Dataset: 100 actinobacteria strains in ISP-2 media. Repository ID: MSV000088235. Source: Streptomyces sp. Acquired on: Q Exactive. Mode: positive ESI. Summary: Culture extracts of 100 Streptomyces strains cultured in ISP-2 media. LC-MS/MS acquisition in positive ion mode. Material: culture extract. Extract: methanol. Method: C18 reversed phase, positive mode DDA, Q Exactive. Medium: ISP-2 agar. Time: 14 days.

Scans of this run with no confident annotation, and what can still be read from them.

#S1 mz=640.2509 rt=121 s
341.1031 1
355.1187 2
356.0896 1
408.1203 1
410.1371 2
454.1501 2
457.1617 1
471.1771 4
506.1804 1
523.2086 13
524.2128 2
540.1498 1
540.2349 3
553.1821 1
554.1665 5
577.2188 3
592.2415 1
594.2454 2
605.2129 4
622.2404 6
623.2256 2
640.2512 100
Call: Precursor loses NH3 to 623.2256, H2O to 622.2404, H2O + NH3 to 605.2129, CH2O2 to 594.2454. Ranked ion formulas (unconfirmed): C32H38N3O11+ 0.13. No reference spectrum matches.

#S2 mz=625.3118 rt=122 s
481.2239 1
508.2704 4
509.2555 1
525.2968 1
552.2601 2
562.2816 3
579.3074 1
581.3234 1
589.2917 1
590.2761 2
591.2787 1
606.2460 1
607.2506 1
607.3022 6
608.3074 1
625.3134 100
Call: Precursor loses H2O to 607.3022, H2O + NH3 to 590.2761, 2 H2O to 589.2917, CO2 to 581.3234. Ranked ion formulas (unconfirmed): C34H45N2O9+ 0.70. Top candidate: [M+H]+ of C34H44N2O9. Assuming C34H45N2O9+: fragments: 607.3022 C34H43N2O8+, 590.2761 C34H40NO8+, 589.2917 C34H41N2O7+, 581.3234 C33H45N2O7+, 579.3074 C33H43N2O7+, 562.2816 C33H40NO7+, 552.2601 C31H38NO8+, 525.2968 C30H41N2O6+, 508.2704 C30H38NO6+. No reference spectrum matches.

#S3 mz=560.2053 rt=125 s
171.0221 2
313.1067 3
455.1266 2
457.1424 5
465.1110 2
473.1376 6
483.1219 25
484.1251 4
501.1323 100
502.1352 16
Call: Precursor loses C3H9N to 501.1323. Ranked ion formulas (unconfirmed): C35H30NO6+ 0.39. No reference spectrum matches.

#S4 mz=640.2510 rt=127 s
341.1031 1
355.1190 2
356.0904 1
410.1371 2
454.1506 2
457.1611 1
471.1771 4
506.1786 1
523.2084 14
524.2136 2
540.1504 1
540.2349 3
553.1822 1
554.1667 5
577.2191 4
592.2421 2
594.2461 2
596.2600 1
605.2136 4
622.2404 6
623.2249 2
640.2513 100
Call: Precursor loses NH3 to 623.2249, H2O to 622.2404, H2O + NH3 to 605.2136, CH2O2 to 594.2461. Ranked ion formulas (unconfirmed): C32H38N3O11+ 0.19. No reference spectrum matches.

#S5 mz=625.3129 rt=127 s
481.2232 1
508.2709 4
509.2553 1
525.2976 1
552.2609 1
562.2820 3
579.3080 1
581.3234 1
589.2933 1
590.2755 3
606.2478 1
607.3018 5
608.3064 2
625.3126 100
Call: Precursor loses H2O to 607.3018, H2O + NH3 to 590.2755, 2 H2O to 589.2933, CO2 to 581.3234. Ranked ion formulas (unconfirmed): C34H45N2O9+ 0.37. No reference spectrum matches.

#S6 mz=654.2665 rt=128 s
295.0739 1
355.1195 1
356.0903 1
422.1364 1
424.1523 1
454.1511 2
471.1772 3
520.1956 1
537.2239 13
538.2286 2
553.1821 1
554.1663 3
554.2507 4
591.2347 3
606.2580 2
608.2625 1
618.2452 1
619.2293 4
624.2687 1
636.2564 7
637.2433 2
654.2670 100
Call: Precursor loses H2O to 636.2564, H2O + NH3 to 619.2293, CH2O2 to 608.2625. Ranked ion formulas (unconfirmed): C33H40N3O11+ 0.19. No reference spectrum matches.

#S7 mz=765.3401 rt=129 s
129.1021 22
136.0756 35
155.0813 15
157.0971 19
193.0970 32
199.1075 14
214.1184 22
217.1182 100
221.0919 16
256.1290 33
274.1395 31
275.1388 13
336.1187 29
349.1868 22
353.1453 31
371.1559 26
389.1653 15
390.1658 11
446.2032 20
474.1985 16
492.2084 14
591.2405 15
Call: Fragments with one fitting formula: 157.0971 C7H13N2O2+, 155.0813 C7H11N2O2+, 136.0756 C8H10NO+, 129.1021 C6H13N2O+. No confident formula. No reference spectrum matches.

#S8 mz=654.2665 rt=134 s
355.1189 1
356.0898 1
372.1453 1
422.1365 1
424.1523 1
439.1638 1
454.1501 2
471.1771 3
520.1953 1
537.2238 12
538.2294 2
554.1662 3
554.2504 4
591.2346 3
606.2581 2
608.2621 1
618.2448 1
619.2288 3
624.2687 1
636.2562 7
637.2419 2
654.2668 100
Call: Precursor loses NH3 to 637.2419, H2O to 636.2562, H2O + NH3 to 619.2288, 2 H2O to 618.2448. Ranked ion formulas (unconfirmed): C33H40N3O11+ 0.19. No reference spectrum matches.

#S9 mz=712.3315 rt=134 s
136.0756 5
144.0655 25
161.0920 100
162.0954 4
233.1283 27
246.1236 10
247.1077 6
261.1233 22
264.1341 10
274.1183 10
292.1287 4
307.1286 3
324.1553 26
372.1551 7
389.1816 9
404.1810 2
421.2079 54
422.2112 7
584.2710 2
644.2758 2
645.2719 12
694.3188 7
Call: Fragments with one fitting formula: 161.0920 C6H13N2O3+, 144.0655 C6H10NO3+, 136.0756 C8H10NO+. No confident formula. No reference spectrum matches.

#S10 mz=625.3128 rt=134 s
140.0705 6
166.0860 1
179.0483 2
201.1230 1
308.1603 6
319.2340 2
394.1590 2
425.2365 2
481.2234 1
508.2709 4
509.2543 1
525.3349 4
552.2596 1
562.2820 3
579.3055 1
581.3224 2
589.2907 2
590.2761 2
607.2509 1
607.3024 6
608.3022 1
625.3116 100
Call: Precursor loses H2O to 607.3024, H2O + NH3 to 590.2761, 2 H2O to 589.2907, CO2 to 581.3224. Fragments with one fitting formula: 140.0705 C7H10NO2+. No confident formula. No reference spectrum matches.

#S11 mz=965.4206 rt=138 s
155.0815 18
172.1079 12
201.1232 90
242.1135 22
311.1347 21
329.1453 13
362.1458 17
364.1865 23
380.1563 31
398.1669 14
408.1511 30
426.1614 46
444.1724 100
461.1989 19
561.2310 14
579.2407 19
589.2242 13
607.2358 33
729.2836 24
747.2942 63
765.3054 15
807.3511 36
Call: Fragments with one fitting formula: 172.1079 C7H14N3O2+, 155.0815 C7H11N2O2+. No confident formula. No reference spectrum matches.

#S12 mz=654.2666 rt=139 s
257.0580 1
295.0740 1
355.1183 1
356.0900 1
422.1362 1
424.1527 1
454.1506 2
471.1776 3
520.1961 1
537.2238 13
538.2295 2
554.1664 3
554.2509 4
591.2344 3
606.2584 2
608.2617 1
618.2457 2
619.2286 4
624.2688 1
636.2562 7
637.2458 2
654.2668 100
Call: Precursor loses H2O to 636.2562, H2O + NH3 to 619.2286, 2 H2O to 618.2457, CH2O2 to 608.2617. No confident formula. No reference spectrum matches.

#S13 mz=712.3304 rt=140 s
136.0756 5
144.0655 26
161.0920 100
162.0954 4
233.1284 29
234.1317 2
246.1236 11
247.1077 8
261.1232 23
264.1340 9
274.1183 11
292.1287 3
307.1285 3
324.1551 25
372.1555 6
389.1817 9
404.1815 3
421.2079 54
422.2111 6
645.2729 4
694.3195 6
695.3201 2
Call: Fragments with one fitting formula: 161.0920 C6H13N2O3+, 144.0655 C6H10NO3+, 136.0756 C8H10NO+. No confident formula. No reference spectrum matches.

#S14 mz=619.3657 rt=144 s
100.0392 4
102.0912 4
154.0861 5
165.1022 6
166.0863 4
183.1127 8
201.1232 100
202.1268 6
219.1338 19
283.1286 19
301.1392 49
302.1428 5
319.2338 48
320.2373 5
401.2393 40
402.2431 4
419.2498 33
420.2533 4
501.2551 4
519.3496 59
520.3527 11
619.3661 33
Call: Likely Desferrioxamine G1, NCCCCCN(O)C(=O)CCC(O)=NCCCCCN(O)C(=O)CCC(O)=NCCCCCN(O)C(=O)CCC(=O)O or a close isomer (C27H50N6O10, [M+H]+). (p = 0.78).
Peak assignments: 619.3661 C27H51N6O10+ (precursor); 519.3496 C23H47N6O7+; 501.2551 C22H37N4O9+; 419.2498 C18H35N4O7+; 319.2338 C14H31N4O4+; 283.1286 C13H19N2O5+; 219.1338 C9H19N2O4+; 201.1232 C9H17N2O3+; 183.1127 C9H15N2O2+; 166.0863 C9H12NO2+; 165.1022 C9H13N2O+; 154.0861 C8H12NO2+
Structure candidates for C27H50N6O10 [M+H]+, most likely first: Desferrioxamine G1, NCCCCCN(O)C(=O)CCC(O)=NCCCCCN(O)C(=O)CCC(O)=NCCCCCN(O)C(=O)CCC(=O)O, p=0.48; something else, p=0.52

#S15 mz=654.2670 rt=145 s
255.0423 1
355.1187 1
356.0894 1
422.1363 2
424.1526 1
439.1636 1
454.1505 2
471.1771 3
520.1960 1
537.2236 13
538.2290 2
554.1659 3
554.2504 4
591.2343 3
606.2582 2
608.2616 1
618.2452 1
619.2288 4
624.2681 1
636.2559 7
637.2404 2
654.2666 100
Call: Precursor loses NH3 to 637.2404, H2O to 636.2559, H2O + NH3 to 619.2288, 2 H2O to 618.2452. Ranked ion formulas (unconfirmed): C33H40N3O11+ 0.15. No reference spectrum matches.

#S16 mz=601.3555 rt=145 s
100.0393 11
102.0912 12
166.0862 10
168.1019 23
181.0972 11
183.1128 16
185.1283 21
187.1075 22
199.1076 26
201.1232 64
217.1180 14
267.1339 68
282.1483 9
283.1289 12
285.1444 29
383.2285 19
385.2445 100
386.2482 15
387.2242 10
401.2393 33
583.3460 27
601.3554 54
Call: [M+H]+ of C27H48N6O9, probably deferrioxamine E, O=C1CCC(O)=NCCCCCN(O)C(=O)CCC(O)=NCCCCCN(O)C(=O)CCC(O)=NCCCCCN1O. (p = 0.75).
Peak assignments: 601.3554 C27H49N6O9+ (precursor); 583.3460 C27H47N6O8+; 401.2393 C18H33N4O6+; 387.2242 C17H31N4O6+; 282.1483 C18H20NO2+; 217.1180 C9H17N2O4+; 201.1232 C9H17N2O3+; 199.1076 C9H15N2O3+; 187.1075 C8H15N2O3+; 185.1283 C9H17N2O2+; 183.1128 C9H15N2O2+; 181.0972 C9H13N2O2+; 168.1019 C9H14NO2+; 166.0862 C9H12NO2+; 102.0912 C5H12NO+; 100.0393 C4H6NO2+
Structure candidates for C27H48N6O9 [M+H]+, most likely first: deferrioxamine E, O=C1CCC(O)=NCCCCCN(O)C(=O)CCC(O)=NCCCCCN(O)C(=O)CCC(O)=NCCCCCN1O, p=0.75; something else, p=0.25

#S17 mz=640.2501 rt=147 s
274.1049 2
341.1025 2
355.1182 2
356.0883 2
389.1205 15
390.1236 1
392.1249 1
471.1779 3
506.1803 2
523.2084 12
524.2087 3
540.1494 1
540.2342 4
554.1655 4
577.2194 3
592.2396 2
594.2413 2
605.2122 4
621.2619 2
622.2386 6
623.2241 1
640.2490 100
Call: Precursor loses H2O to 622.2386, H2O + NH3 to 605.2122. Ranked ion formulas (unconfirmed): C33H42N3O6S2+ 0.18. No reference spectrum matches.

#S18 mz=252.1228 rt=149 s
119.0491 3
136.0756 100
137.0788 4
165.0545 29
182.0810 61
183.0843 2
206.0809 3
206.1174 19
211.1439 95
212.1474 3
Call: [M+H]+ of C13H17NO4; a weak lead is Tyr-C4:0, CCCC(=O)NC(Cc1ccc(O)cc1)C(=O)O or something close to it. (p = 0.60).
Peak assignments: 206.1174 C12H16NO2+; 182.0810 C9H12NO3+; 165.0545 C9H9O3+; 136.0756 C8H10NO+
Structure candidates for C13H17NO4 [M+H]+, most likely first: Tyr-C4:0, CCCC(=O)NC(Cc1ccc(O)cc1)C(=O)O, p=0.31; CC(C)C(=O)NC(Cc1ccc(O)cc1)C(=O)O, p=0.07; something else, p=0.62

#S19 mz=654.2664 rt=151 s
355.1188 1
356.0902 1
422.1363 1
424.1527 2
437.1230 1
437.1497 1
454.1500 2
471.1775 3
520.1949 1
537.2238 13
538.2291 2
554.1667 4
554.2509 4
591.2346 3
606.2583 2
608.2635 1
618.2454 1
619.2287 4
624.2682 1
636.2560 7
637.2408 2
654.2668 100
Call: Precursor loses NH3 to 637.2408, H2O to 636.2560, H2O + NH3 to 619.2287. No confident formula. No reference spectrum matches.

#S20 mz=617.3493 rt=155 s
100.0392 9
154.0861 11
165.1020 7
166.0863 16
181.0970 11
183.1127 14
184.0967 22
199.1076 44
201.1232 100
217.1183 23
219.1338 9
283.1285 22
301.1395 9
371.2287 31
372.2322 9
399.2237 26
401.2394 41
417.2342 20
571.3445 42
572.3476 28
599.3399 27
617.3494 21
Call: [M+H]+ of C27H48N6O10; a weak lead is O=C1CCC(=O)N(O)CCCCCNC(=O)CCC(=O)N(O)CCCCCN(O)C(=O)CCC(=O)N(O)CCCCCN1 or something close to it. (p = 0.52).
Peak assignments: 617.3494 C27H49N6O10+ (precursor); 599.3399 C27H47N6O9+; 571.3445 C26H47N6O8+; 417.2342 C18H33N4O7+; 283.1285 C13H19N2O5+; 219.1338 C9H19N2O4+; 217.1183 C9H17N2O4+; 201.1232 C9H17N2O3+; 199.1076 C9H15N2O3+; 184.0967 C9H14NO3+; 183.1127 C9H15N2O2+; 181.0970 C9H13N2O2+; 166.0863 C9H12NO2+; 165.1020 C9H13N2O+; 154.0861 C8H12NO2+; 100.0392 C4H6NO2+

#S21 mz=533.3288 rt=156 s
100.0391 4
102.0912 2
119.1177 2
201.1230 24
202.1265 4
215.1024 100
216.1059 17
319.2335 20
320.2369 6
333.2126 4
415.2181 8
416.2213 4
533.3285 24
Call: Ion C23H45N6O8+, likely [M+H]+ of C23H44N6O8; structure open. Class: Fatty Acyls. (p = 0.99).
Peak assignments: 533.3285 C23H45N6O8+ (precursor); 415.2181 C18H31N4O7+; 319.2335 C14H31N4O4+; 215.1024 C9H15N2O4+; 201.1230 C9H17N2O3+; 100.0391 C4H6NO2+
Structure candidates for C23H44N6O8 [M+H]+, most likely first: NCCCCCN(O)C(=O)CCC(=O)NCCCCCN(O)C(=O)CCC(=O)NCCCCC[N+](=O)[O-], p=0.30; NCCCCCN(O)C(=O)CCC(O)=NCCCCCN(O)C(=O)CCC(O)=NCCCCN(O)C=O (in silico), p=0.04; something else, p=0.66

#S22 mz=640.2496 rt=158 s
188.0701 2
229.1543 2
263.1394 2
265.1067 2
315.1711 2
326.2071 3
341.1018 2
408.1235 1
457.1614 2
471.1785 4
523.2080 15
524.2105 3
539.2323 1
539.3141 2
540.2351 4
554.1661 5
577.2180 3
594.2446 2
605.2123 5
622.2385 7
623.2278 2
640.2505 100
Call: Precursor loses H2O to 622.2385, H2O + NH3 to 605.2123, CH2O2 to 594.2446. Ranked ion formulas (unconfirmed): C32H38N3O11+ 0.42; C33H42N3O6S2+ 0.24. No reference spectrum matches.
